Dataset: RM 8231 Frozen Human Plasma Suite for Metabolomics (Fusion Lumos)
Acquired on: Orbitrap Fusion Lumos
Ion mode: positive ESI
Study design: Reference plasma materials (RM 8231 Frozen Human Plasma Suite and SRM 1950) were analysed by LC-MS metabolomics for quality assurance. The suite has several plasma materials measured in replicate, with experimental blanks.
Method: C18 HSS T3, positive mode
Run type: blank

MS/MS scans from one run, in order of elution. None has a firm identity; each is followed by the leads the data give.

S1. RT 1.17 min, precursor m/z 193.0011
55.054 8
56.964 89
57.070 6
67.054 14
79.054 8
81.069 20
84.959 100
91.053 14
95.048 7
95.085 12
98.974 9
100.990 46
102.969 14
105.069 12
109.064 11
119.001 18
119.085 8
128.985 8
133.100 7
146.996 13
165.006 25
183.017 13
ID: Likely calcium adduct ion: CaC4H9O6+.

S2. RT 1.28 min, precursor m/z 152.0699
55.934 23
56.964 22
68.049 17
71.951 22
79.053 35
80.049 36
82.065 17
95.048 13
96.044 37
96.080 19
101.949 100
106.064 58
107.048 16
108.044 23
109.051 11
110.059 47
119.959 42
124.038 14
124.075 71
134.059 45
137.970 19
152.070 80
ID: Composition C8H10NO2+; not identified further.
Peak formulas, by exact mass: 152.070 = precursor; 134.059 = C8H8NO+ (loss of H2O); 124.075 = C7H10NO+ (loss of CO); 124.038 = C6H6NO2+ (loss of C2H4); 110.059 = C6H8NO+ (loss of C2H2O); 109.051 = C6H7NO+•; 108.044 = C6H6NO+ (loss of C2H4O); 107.048 = C7H7O+ (loss of CH3NO); 106.064 = C7H8N+ (loss of CH2O2); 96.080 = C6H10N+ (loss of C2O2); 96.044 = C5H6NO+ (loss of C3H4O); 95.048 = C6H7O+ (loss of C2H3NO); 82.065 = C5H8N+ (loss of C3H2O2); 80.049 = C5H6N+ (loss of C3H4O2); 79.053 = C6H7+ (loss of C2H3NO2); 68.049 = C4H6N+ (loss of C4H4O2)
Chance of each structure for C8H11NO3 [M+H-H2O]+: 1-(2-hydroxyethyl)-5-(hydroxymethyl)pyrrole-2-carbaldehyde, O=Cc1ccc(CO)n1CCO, p=0.15; other, p=0.85

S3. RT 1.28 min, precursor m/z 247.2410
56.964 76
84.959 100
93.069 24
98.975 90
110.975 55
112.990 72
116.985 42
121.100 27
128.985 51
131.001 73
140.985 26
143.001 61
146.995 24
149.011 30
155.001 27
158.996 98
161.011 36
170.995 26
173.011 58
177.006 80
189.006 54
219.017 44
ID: Ion formula probably C18H31+. May be an in-source fragment. Much of the strong signal is not assigned to this ion.

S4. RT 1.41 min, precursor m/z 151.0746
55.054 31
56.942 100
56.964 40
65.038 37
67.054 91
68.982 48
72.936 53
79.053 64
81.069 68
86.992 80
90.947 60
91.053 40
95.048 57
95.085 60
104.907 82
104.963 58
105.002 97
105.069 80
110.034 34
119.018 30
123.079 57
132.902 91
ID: Ion formula probably C9H11O2+. This scan alone may not settle the call.

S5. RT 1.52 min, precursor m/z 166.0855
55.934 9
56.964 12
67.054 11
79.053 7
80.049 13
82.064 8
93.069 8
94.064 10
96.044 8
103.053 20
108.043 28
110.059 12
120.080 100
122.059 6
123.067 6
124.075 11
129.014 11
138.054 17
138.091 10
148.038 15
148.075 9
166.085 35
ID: Tentatively Phenylalanine, NC(Cc1ccccc1)C(=O)O (C9H11NO2, [M+H]+).
Peak formulas, by exact mass: 166.085 = precursor; 148.075 = C9H10NO+ (loss of H2O); 138.091 = C8H12NO+ (loss of CO); 138.054 = C7H8NO2+ (loss of C2H4); 124.075 = C7H10NO+ (loss of C2H2O); 122.059 = C7H8NO+ (loss of C2H4O); 120.080 = C8H10N+ (loss of CH2O2); 110.059 = C6H8NO+ (loss of C3H4O); 108.043 = C6H6NO+ (loss of C3H6O); 103.053 = C8H7+ (loss of CH5NO2); 96.044 = C5H6NO+ (loss of C4H6O); 94.064 = C6H8N+ (loss of C3H4O2); 93.069 = C7H9+ (loss of C2H3NO2); 82.064 = C5H8N+ (loss of C4H4O2); 80.049 = C5H6N+ (loss of C4H6O2); 79.053 = C6H7+ (loss of C3H5NO2); 67.054 = C5H7+ (loss of C4H5NO2)
Chance of each structure for C9H11NO2 [M+H]+: Phenylalanine, NC(Cc1ccccc1)C(=O)O, p=0.54; other, p=0.46

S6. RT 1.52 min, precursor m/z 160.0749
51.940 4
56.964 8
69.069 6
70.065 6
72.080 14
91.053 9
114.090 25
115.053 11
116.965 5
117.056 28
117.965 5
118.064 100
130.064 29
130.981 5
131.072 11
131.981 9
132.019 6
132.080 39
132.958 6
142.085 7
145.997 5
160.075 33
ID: [M+H]+ of C10H9NO; probably Indole-3-acetaldehyde, O=CCc1c[nH]c2ccccc12 or a near isomer. Likely class: Indoles and derivatives.
Peak formulas, by exact mass: 160.075 = precursor; 132.080 = C9H10N+ (loss of CO); 131.072 = C9H9N+•; 130.064 = C9H8N+ (loss of CH2O); 118.064 = C8H8N+ (loss of C2H2O); 117.056 = C8H7N+•; 115.053 = C9H7+ (loss of CH3NO); 91.053 = C7H7+ (loss of C3H3NO)
Chance of each structure for C10H9NO [M+H]+: Indole-3-acetaldehyde, O=CCc1c[nH]c2ccccc12, p=0.39; other, p=0.61

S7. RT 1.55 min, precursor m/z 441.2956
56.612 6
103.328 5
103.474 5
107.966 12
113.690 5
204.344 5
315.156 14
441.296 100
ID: Composition C26H42NaO4+; not identified further. Another ion of the same compound would help confirm this.

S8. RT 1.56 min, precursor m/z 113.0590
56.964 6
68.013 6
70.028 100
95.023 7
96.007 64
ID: C6H9O2+; most likely C6H8O2 as [M+H]+. No structure assigned. Much of the strong signal is not assigned to this ion.

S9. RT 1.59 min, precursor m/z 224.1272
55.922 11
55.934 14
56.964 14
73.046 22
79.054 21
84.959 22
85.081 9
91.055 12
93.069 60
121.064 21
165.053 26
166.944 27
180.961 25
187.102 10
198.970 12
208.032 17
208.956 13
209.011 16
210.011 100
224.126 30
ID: Ion formula probably C12H18NO3+. Much of the strong signal is not assigned to this ion.

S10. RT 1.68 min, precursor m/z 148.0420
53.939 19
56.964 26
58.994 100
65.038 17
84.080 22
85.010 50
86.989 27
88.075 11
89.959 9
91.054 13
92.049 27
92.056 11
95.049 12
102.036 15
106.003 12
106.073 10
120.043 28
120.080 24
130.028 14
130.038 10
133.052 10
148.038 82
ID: Losses from the precursor: CH2O2 to 102.036. Ranked ion formulas (unconfirmed): C5H10NO2S+ (43% of fragment height). If right, neutral C5H9NO2S, [M+H]+. Under C5H10NO2S+: fragments: 102.036 C4H8NS+, 88.075 C4H10NO+, 86.989 C3H3OS+, 85.010 C4H5S+, 84.080 C5H10N+, 65.038 C5H5+, 58.994 C2H3S+.

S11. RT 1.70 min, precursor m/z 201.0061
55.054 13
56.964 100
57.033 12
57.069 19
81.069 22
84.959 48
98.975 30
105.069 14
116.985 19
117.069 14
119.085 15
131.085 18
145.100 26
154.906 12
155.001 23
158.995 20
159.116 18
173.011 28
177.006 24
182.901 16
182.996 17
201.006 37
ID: Likely calcium adduct ion: CaC6H9O5+.

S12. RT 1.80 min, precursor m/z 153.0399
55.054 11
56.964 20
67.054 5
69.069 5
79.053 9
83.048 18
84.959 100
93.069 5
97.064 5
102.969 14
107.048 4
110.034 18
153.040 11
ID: Ion formula probably C5H5N4O2+. This spectrum alone may not be enough to confirm it. Much of the strong signal is not assigned to this ion.

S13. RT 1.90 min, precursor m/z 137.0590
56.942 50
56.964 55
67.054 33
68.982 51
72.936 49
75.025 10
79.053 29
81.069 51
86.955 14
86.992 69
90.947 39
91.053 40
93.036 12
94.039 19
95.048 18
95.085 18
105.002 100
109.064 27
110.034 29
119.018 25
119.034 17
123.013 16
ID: Ion formula probably C8H9O2+. Another ion of the same compound would help confirm this. Much of the strong signal is not assigned to this ion.

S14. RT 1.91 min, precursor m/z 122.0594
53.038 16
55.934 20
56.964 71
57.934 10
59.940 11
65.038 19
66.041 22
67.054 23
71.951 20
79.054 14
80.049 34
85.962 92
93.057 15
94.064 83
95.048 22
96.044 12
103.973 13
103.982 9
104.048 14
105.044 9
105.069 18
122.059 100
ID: Composition C7H8NO+; not identified further.

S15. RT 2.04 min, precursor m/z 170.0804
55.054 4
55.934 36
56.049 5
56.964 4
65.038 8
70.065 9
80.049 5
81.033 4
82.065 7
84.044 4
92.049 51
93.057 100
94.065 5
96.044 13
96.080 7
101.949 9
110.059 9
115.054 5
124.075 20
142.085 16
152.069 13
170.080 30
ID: C8H12NO3+; most likely C8H11NO3 as [M+H]+. No structure assigned.
Peak formulas, by exact mass: 170.080 = precursor; 152.069 = C8H10NO2+ (loss of H2O); 142.085 = C7H12NO2+ (loss of CO); 124.075 = C7H10NO+ (loss of CH2O2); 110.059 = C6H8NO+ (loss of C2H4O2); 96.080 = C6H10N+ (loss of C2H2O3); 96.044 = C5H6NO+ (loss of C3H6O2); 94.065 = C6H8N+ (loss of C2H4O3); 93.057 = C6H7N+•; 92.049 = C6H6N+ (loss of C2H6O3); 84.044 = C4H6NO+ (loss of C4H6O2); 82.065 = C5H8N+ (loss of C3H4O3); 81.033 = C5H5O+ (loss of C3H7NO2); 80.049 = C5H6N+ (loss of C3H6O3); 70.065 = C4H8N+ (loss of C4H4O3); 65.038 = C5H5+ (loss of C3H7NO3); 56.049 = C3H6N+ (loss of C5H6O3); 55.054 = C4H7+ (loss of C4H5NO3)
Chance of each structure for C8H11NO3 [M+H]+: pyridoxine, Cc1ncc(CO)c(CO)c1O, p=0.12; 2-hydroxy-1-[1-(2-hydroxyethyl)pyrrol-2-yl]ethanone, O=C(CO)c1cccn1CCO, p=0.06; 7-(hydroxymethyl)-2,3-dihydro-1H-pyrrolizine-1,2-diol, OCc1ccn2c1C(O)C(O)C2, p=0.04; other, p=0.78

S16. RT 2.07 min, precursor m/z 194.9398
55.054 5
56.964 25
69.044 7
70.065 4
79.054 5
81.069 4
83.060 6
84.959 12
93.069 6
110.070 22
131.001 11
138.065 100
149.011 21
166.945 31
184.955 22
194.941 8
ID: Losses from the precursor: CO to 166.945.

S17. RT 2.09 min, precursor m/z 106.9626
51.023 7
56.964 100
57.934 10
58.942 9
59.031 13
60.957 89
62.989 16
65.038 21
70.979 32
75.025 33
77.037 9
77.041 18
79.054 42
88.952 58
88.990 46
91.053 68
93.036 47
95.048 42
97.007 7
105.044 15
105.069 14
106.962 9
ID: Losses from the precursor: H2O to 88.952, CH2O2 to 60.957.

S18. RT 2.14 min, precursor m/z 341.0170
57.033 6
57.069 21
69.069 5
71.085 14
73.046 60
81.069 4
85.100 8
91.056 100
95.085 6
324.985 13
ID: Likely metal adduct ion.

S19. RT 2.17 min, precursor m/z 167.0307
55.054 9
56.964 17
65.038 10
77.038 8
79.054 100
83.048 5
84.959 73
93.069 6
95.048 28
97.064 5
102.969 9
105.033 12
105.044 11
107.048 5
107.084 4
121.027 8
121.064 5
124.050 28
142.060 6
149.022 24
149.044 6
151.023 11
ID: Ion formula probably C6H8NaO4+.

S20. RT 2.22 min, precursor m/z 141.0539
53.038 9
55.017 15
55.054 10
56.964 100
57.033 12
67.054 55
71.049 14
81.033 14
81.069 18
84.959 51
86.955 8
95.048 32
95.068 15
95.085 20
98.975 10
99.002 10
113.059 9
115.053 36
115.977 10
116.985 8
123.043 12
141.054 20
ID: Ion formula probably C7H9O3+.

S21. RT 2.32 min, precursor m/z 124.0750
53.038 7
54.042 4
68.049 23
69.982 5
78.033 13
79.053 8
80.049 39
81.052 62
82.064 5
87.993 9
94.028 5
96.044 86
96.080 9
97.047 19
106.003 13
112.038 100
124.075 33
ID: C7H10NO+; most likely C7H9NO as [M+H]+. No structure assigned.

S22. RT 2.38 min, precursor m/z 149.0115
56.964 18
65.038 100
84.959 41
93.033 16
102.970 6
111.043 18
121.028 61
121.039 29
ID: Unknown.
